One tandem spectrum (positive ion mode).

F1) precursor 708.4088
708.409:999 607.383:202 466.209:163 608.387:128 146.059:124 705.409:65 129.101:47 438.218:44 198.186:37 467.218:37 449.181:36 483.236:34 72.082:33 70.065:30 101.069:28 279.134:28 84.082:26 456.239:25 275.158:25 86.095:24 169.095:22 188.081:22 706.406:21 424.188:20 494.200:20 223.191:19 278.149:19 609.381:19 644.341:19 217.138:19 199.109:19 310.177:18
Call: By mass alone: 86.095 C5H12N+, 70.065 C4H8N+. Observed at 5.1 min.

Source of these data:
Organism: Homo sapiens
Acquired on: maXis
Preparation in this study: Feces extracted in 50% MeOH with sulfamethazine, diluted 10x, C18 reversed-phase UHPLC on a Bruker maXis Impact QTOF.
Sample: method: C18 RP-UHPLC, Bruker maXis Impact; clinical group: HIV infection with opioid and methamphetamine addiction; material: feces; extract: 50% methanol; treatment: with buffer
Dataset: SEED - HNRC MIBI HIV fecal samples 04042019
